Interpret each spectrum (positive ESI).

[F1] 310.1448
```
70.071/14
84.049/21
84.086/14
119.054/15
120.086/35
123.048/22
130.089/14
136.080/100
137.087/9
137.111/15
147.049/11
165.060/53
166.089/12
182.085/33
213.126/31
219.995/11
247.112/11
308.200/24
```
Tentative formulas, best first: C11H24N3O5S+ 0.10. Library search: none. Retention 0.9 min.

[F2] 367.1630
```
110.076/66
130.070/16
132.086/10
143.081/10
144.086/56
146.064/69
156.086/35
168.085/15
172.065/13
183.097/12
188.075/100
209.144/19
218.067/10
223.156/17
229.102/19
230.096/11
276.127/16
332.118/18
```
No formula scored well. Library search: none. Retention 2.1 min.

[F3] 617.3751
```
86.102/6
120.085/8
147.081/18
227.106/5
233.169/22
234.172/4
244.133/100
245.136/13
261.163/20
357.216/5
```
C31H49N6O7+; most likely C31H48N6O7 as [M+H]+. No structure assigned. Class: Polypeptides. A better scan would help confirm this. Estimated probability 0.82. Retention 3.8 min.
Assigned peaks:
  147.081: C10H11O+
  357.216: C16H29N4O5+

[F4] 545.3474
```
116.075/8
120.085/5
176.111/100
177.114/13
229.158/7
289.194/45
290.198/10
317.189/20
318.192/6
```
Tentative formulas, best first: C28H53N2O4S2+ 0.11. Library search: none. Retention 4.4 min.

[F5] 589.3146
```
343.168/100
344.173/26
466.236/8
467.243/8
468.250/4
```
Tentative formulas, best first: C29H50O10P+ 0.21. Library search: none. Retention 4.4 min.

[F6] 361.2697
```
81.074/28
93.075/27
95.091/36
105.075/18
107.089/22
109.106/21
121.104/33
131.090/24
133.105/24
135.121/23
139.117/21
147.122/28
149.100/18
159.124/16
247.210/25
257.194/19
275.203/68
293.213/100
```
No formula scored well. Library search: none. Retention 5.4 min.

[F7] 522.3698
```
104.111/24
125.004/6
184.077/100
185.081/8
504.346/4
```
Tentative formulas, best first: C30H53NO4P+ 0.64. The first would be C30H52NO4P as [M+H]+. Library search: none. Retention 6.9 min.

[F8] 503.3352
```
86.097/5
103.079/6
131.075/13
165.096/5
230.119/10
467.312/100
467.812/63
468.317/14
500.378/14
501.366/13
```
Precursor loses 2 H2O to 467.312. No formula scored well. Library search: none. Retention 7.4 min.

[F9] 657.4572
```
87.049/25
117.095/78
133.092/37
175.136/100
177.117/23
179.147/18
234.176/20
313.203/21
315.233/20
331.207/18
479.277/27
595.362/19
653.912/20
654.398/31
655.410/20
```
Best ion formula, uncertain: C34H66NaO10+. The call may need more than this one scan. Retention 7.6 min.

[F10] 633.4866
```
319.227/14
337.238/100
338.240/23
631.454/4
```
Tentative formulas, best first: C37H65N2O6+ 0.13. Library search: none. Retention 7.9 min.

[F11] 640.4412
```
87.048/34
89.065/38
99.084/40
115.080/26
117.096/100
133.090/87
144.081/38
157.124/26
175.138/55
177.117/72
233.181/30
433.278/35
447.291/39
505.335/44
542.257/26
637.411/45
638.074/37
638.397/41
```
No formula scored well. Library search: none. Retention 8.8 min.

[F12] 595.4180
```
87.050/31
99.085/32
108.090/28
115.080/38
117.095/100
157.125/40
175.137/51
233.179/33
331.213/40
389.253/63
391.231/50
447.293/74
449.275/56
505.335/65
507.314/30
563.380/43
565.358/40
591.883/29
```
No formula scored well. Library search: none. Retention 9.6 min.

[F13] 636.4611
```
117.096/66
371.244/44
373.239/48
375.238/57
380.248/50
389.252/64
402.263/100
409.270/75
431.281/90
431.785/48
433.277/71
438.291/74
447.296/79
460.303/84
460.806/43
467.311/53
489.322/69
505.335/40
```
Tentative formulas, best first: C35H62N3O7+ 0.14. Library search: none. Retention 10.5 min.

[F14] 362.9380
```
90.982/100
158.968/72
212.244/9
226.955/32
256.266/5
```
Reads as inorganic or metal-containing ion. Estimated probability 0.80. Retention 12.2 min.

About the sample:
Source: Mus musculus
Instrument: impact
Preparation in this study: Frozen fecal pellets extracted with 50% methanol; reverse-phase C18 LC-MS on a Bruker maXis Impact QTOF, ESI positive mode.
Health: healthy
Method: LC-MS C18 positive ESI, maXis Impact
Extract: 50% methanol
Latitude and longitude as deposited: 32.84 N, 117.26 W
Treatment: uninfected control
Infection phase: post
Material: feces
Time: day 64 post-infection
MassIVE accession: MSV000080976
